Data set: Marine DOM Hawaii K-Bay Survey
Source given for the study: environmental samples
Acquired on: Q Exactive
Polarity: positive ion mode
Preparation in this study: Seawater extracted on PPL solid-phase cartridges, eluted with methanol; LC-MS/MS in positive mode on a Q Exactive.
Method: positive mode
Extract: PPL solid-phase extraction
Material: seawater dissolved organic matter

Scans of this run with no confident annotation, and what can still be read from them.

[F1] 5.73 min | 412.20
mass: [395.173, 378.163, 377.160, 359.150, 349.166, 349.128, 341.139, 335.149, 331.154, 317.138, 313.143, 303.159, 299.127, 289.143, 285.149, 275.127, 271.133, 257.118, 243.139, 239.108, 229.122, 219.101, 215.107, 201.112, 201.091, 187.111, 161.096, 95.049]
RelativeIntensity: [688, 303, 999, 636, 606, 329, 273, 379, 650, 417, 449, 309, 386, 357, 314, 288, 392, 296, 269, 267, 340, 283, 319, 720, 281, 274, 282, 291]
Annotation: No confident match or formula.

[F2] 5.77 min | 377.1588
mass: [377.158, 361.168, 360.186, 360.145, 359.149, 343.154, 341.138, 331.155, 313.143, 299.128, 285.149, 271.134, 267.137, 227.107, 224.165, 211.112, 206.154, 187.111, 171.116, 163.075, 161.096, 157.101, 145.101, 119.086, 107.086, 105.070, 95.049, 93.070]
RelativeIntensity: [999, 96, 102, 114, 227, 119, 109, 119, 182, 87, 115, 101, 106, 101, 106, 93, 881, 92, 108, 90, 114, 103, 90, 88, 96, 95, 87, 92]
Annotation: Fragments with one fitting formula: 157.101 C12H13+, 145.101 C11H13+, 119.086 C9H11+, 107.086 C8H11+, 105.070 C8H9+, 93.070 C7H9+.

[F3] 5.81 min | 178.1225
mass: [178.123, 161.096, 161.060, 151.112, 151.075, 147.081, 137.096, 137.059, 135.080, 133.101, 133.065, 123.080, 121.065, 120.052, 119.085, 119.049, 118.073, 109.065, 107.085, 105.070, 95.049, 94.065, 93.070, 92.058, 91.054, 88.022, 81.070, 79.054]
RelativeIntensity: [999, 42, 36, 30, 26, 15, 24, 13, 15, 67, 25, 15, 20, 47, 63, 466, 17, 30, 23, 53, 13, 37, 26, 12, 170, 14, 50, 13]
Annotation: Fragments with one fitting formula: 133.101 C10H13+, 119.085 C9H11+, 107.085 C8H11+, 105.070 C8H9+, 94.065 C6H8N+, 93.070 C7H9+, 91.054 C7H7+, 81.070 C6H9+.
